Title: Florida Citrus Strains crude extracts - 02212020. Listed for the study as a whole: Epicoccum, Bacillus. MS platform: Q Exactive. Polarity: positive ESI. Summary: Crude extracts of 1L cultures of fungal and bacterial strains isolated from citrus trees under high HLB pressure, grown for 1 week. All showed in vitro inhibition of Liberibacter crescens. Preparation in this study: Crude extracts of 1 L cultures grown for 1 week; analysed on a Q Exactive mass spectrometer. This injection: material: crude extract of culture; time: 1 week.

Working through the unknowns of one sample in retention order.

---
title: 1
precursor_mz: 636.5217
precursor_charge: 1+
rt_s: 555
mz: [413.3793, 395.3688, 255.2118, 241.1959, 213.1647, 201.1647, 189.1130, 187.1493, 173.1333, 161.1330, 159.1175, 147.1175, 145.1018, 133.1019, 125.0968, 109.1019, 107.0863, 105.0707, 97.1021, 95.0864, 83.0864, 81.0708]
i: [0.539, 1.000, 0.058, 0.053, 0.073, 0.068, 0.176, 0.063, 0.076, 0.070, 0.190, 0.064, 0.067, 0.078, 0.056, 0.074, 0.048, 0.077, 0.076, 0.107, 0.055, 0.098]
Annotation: C38H70NO6+; most likely C38H66O6 as [M+NH4]+. No structure assigned. Class: Steroids and steroid derivatives. Estimated probability 0.92.
Assigned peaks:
m/z 81.0708 C6H9+
m/z 83.0864 C6H11+
m/z 95.0864 C7H11+
m/z 97.1021 C7H13+
m/z 105.0707 C8H9+
m/z 107.0863 C8H11+
m/z 109.1019 C8H13+
m/z 125.0968 C8H13O+
m/z 133.1019 C10H13+
m/z 145.1018 C11H13+
m/z 147.1175 C11H15+
m/z 159.1175 C12H15+
m/z 161.1330 C12H17+
m/z 173.1333 C13H17+
m/z 187.1493 C14H19+
m/z 189.1130 C9H17O4+
m/z 201.1647 C15H21+
m/z 213.1647 C16H21+
m/z 241.1959 C18H25+
m/z 255.2118 C19H27+
m/z 413.3793 C29H49O+

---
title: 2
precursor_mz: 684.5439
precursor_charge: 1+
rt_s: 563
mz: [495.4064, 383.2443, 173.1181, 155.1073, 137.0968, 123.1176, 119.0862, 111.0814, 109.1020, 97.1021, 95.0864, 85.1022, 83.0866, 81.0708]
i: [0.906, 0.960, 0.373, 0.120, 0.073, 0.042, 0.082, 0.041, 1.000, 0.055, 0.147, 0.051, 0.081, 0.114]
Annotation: Best ion formula, uncertain: C39H74NO8+.
Assigned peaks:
m/z 81.0708 C6H9+
m/z 83.0866 C6H11+
m/z 85.1022 C6H13+
m/z 95.0864 C7H11+
m/z 97.1021 C7H13+
m/z 109.1020 C8H13+
m/z 111.0814 C7H11O+
m/z 119.0862 C9H11+
m/z 123.1176 C9H15+
m/z 137.0968 C9H13O+
m/z 155.1073 C9H15O2+
m/z 173.1181 C9H17O3+
m/z 383.2443 C21H35O6+
m/z 495.4064 C30H55O5+

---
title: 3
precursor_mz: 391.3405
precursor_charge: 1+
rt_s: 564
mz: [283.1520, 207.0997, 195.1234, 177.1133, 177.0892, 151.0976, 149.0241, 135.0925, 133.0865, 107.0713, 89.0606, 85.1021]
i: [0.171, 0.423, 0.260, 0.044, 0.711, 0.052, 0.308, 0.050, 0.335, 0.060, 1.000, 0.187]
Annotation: Small ions: 151.0976 C6H15O4+, 133.0865 C6H13O3+, 107.0713 C4H11O3+, 89.0606 C4H9O2+, 85.1021 C6H13+.

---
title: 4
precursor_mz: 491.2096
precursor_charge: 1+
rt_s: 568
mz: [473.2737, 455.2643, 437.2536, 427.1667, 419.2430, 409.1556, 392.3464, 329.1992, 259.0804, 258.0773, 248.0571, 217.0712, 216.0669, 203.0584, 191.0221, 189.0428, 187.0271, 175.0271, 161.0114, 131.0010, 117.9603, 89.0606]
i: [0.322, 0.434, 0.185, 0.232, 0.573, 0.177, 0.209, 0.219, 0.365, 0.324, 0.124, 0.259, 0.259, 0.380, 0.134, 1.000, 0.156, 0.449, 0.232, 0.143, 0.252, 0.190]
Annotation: Small ions: 89.0606 C4H9O2+.

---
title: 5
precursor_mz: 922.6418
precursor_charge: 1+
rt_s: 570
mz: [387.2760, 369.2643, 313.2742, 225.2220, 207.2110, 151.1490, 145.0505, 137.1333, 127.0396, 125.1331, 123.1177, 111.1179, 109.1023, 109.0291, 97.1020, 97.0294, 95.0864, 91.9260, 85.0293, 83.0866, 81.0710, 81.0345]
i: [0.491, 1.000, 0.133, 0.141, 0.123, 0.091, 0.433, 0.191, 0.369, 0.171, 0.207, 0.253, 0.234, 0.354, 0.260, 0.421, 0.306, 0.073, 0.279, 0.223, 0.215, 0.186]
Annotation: Small ions: 151.1490 C11H19+, 145.0505 C6H9O4+, 137.1333 C10H17+, 127.0396 C6H7O3+, 125.1331 C9H17+, 123.1177 C9H15+, 111.1179 C8H15+, 109.1023 C8H13+, 109.0291 C6H5O2+, 97.1020 C7H13+, 97.0294 C5H5O2+, 95.0864 C7H11+, 85.0293 C4H5O2+, 83.0866 C6H11+, 81.0710 C6H9+, 81.0345 C5H5O+.

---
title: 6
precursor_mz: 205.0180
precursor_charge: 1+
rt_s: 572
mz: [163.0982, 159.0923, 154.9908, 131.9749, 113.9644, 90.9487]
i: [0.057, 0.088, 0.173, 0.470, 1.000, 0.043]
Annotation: Reads as iron adduct ion (FeC7H9N4+). Estimated probability 0.77.

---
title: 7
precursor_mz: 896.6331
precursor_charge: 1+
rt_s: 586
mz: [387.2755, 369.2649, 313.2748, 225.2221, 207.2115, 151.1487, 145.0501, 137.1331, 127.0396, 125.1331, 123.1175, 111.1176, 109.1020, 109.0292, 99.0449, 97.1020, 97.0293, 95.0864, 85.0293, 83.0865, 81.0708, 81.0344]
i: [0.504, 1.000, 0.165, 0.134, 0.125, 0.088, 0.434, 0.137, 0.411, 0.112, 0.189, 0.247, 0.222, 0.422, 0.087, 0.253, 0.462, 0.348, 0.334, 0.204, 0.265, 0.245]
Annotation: C46H90NO15+; most likely C46H86O15 as [M+NH4]+. No structure assigned. Estimated probability 0.87.
Assigned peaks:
m/z 81.0344 C5H5O+
m/z 81.0708 C6H9+
m/z 83.0865 C6H11+
m/z 85.0293 C4H5O2+
m/z 95.0864 C7H11+
m/z 97.0293 C5H5O2+
m/z 97.1020 C7H13+
m/z 99.0449 C5H7O2+
m/z 109.0292 C6H5O2+
m/z 109.1020 C8H13+
m/z 111.1176 C8H15+
m/z 123.1175 C9H15+
m/z 125.1331 C9H17+
m/z 127.0396 C6H7O3+
m/z 137.1331 C10H17+
m/z 145.0501 C6H9O4+
m/z 151.1487 C11H19+
m/z 207.2115 C15H27+
m/z 225.2221 C15H29O+
m/z 313.2748 C19H37O3+
m/z 369.2649 C21H37O5+
m/z 387.2755 C21H39O6+

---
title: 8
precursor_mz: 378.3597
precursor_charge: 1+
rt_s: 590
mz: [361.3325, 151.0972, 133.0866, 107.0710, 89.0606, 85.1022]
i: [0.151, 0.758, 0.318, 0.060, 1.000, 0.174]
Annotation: Tentatively 2-[2-(2-pentadecoxyethoxy)ethoxy]ethanol, CCCCCCCCCCCCCCCOCCOCCOCCO or a related isomer (C21H44O4, [M+NH4]+). Estimated probability 0.53.
Assigned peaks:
m/z 85.1022 C6H13+
m/z 107.0710 C4H11O3+
m/z 151.0972 C6H15O4+
m/z 361.3325 C21H45O4+ loss of NH3
Structure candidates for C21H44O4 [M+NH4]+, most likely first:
2-[2-(2-pentadecoxyethoxy)ethoxy]ethanol, CCCCCCCCCCCCCCCOCCOCCOCCO (39%)
not listed (61%)

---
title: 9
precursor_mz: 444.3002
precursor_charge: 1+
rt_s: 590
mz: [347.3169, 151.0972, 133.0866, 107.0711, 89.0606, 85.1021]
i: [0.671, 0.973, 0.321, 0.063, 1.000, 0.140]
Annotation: Likely 2-[2-(2-tetradecoxyethoxy)ethoxy]ethyl hydrogen sulfate, CCCCCCCCCCCCCCOCCOCCOCCOS(=O)(=O)O or a close isomer (C20H42O7S, [M+NH4]+). Estimated probability 0.72.
Assigned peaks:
m/z 85.1021 C6H13+
m/z 89.0606 C4H9O2+
m/z 107.0711 C4H11O3+
m/z 133.0866 C6H13O3+
m/z 151.0972 C6H15O4+
m/z 347.3169 C20H43O4+ loss of H3NO3S
Structure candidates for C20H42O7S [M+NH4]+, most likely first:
2-[2-(2-tetradecoxyethoxy)ethoxy]ethyl hydrogen sulfate, CCCCCCCCCCCCCCOCCOCCOCCOS(=O)(=O)O (72%)
not listed (28%)

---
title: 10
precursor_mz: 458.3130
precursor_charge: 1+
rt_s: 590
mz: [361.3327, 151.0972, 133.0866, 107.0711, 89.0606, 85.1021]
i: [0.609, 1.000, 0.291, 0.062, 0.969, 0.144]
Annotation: Small ions: 133.0866 C6H13O3+, 107.0711 C4H11O3+, 89.0606 C4H9O2+, 85.1021 C6H13+.

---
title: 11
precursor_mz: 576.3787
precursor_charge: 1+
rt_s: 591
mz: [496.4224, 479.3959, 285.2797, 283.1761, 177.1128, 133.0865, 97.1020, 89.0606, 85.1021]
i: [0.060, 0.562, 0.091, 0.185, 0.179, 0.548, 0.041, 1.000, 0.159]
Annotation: Tentatively CCCCCCCCCCCCCCOCCOCCOCCOCCOCCOCCOS(=O)(=O)O or a related isomer (C26H54O10S, [M+NH4]+). Estimated probability 0.54.
Assigned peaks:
m/z 85.1021 C6H13+
m/z 89.0606 C4H9O2+
m/z 97.1020 C7H13+
m/z 133.0865 C6H13O3+
m/z 177.1128 C8H17O4+
m/z 283.1761 C12H27O7+
m/z 285.2797 C18H37O2+
m/z 479.3959 C26H55O7+ loss of H3NO3S
Structure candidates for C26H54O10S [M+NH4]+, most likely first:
CCCCCCCCCCCCCCOCCOCCOCCOCCOCCOCCOS(=O)(=O)O (54%)
not listed (46%)

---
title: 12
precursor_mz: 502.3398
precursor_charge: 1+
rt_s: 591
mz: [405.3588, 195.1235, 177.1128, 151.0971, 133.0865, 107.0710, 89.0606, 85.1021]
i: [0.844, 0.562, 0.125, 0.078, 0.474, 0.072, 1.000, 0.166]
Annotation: Tentatively CCCCCCCCCCCCCCCOCCOCCOCCOCCOS(=O)(=O)O or a related isomer (C23H48O8S, [M+NH4]+). Estimated probability 0.65.
Assigned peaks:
m/z 85.1021 C6H13+
m/z 89.0606 C4H9O2+
m/z 107.0710 C4H11O3+
m/z 133.0865 C6H13O3+
m/z 151.0971 C6H15O4+
m/z 177.1128 C8H17O4+
m/z 195.1235 C8H19O5+
m/z 405.3588 C23H49O5+ loss of H3NO3S
Structure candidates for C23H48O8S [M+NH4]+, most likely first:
CCCCCCCCCCCCCCCOCCOCCOCCOCCOS(=O)(=O)O (65%)
not listed (35%)

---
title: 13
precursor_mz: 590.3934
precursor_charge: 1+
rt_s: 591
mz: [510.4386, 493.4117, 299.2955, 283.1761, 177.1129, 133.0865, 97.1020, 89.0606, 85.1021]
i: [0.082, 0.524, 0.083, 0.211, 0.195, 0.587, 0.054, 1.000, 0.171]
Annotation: Best ion formula, uncertain: C27H60NO10S+. Estimated probability 0.63.
Assigned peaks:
m/z 85.1021 C6H13+
m/z 89.0606 C4H9O2+
m/z 97.1020 C7H13+
m/z 133.0865 C6H13O3+
m/z 177.1129 C8H17O4+
m/z 283.1761 C12H27O7+
m/z 299.2955 C19H39O2+
m/z 493.4117 C27H57O7+ loss of H3NO3S
Structure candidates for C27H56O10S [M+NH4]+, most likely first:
CCCCCCCCCCCCCCCOCCOCCOCCOCCOCCOCCOS(=O)(=O)O (49%)
not listed (51%)

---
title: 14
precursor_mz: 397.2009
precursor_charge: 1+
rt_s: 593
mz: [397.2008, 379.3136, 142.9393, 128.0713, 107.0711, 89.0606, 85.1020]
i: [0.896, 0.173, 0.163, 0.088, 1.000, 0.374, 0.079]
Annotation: Small ions: 128.0713 C6H10NO2+, 107.0711 C4H11O3+, 89.0606 C4H9O2+, 85.1020 C6H13+.

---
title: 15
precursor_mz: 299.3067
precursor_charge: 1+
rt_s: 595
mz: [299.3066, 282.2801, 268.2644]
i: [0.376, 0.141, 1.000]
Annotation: Tentatively N-[3-(methylamino)propyl]tetradecanamide, CCCCCCCCCCCCCC(=O)NCCCNC or a related isomer (C18H38N2O, [M+H]+). Estimated probability 0.52.
Assigned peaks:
m/z 268.2644 C17H34NO+ loss of CH5N
m/z 282.2801 C18H36NO+ loss of NH3
m/z 299.3066 precursor
Structure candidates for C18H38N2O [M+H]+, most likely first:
N-[3-(methylamino)propyl]tetradecanamide, CCCCCCCCCCCCCC(=O)NCCCNC (38%)
not listed (62%)

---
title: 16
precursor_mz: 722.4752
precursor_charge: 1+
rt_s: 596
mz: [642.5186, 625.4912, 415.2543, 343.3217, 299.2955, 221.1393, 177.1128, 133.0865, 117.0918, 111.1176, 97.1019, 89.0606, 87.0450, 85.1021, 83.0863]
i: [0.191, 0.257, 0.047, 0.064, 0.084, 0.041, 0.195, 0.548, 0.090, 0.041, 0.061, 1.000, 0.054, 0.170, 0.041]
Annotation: Mass differences fit SO3 to 642.5186. Small ions: 133.0865 C6H13O3+, 117.0918 C6H13O2+, 97.1019 C7H13+, 89.0606 C4H9O2+, 87.0450 C4H7O2+, 85.1021 C6H13+.

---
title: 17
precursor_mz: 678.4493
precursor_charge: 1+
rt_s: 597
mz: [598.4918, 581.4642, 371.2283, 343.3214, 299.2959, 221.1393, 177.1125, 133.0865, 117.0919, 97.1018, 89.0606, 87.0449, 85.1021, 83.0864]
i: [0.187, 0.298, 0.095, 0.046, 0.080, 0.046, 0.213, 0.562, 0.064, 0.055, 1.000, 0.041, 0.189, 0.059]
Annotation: C31H68NO12S+; most likely C31H64O12S as [M+NH4]+. No structure assigned. Estimated probability 0.77.
Assigned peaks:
m/z 83.0864 C6H11+
m/z 85.1021 C6H13+
m/z 87.0449 C4H7O2+
m/z 89.0606 C4H9O2+
m/z 97.1018 C7H13+
m/z 117.0919 C6H13O2+
m/z 133.0865 C6H13O3+
m/z 177.1125 C8H17O4+
m/z 221.1393 C10H21O5+
m/z 299.2959 C19H39O2+
m/z 343.3214 C21H43O3+
m/z 581.4642 C31H65O9+ loss of H3NO3S
Structure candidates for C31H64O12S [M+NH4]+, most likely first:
CCCCCCCCCCCCCCCOCCOCCOCCOCCOCCOCCOCCOCCOS(=O)(=O)O (in silico) (17%)
not listed (83%)

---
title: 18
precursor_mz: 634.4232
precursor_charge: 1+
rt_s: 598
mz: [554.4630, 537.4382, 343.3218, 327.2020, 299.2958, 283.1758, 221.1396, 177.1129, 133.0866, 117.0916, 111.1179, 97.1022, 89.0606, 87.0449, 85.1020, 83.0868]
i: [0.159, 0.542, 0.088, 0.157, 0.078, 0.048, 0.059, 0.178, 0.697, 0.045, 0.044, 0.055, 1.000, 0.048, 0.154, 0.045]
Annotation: C29H64NO11S+; most likely C29H60O11S as [M+NH4]+. No structure assigned. Estimated probability 0.86.
Assigned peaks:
m/z 83.0868 C6H11+
m/z 85.1020 C6H13+
m/z 87.0449 C4H7O2+
m/z 89.0606 C4H9O2+
m/z 97.1022 C7H13+
m/z 111.1179 C8H15+
m/z 117.0916 C6H13O2+
m/z 133.0866 C6H13O3+
m/z 177.1129 C8H17O4+
m/z 221.1396 C10H21O5+
m/z 283.1758 C12H27O7+
m/z 299.2958 C19H39O2+
m/z 343.3218 C21H43O3+
m/z 537.4382 C29H61O8+ loss of H3NO3S
Structure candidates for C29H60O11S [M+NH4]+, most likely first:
CCCCCCCCCCCCCCCOCCOCCOCCOCCOCCOCCOCCOS(=O)(=O)O (in silico) (15%)
not listed (85%)

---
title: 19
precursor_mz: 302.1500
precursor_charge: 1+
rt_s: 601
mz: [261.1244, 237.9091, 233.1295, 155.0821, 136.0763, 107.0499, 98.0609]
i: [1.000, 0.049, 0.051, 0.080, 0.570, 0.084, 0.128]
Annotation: Best ion formula, uncertain: C16H20N3O3+. Estimated probability 0.51.
Assigned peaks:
m/z 98.0609 C5H8NO+
m/z 107.0499 C7H7O+
m/z 136.0763 C8H10NO+
m/z 155.0821 C7H11N2O2+
m/z 233.1295 C13H17N2O2+ loss of C3H3NO
m/z 261.1244 C14H17N2O3+ loss of C2H3N

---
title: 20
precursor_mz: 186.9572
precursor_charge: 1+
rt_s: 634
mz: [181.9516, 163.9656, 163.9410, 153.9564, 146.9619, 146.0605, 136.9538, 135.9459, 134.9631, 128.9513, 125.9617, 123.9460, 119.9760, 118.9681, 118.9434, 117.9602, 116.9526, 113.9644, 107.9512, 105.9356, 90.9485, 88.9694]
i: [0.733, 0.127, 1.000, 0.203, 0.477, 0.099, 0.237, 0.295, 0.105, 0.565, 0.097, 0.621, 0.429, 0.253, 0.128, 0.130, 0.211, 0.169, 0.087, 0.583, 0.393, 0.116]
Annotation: Reads as inorganic or metal-containing ion. Estimated probability 0.80.
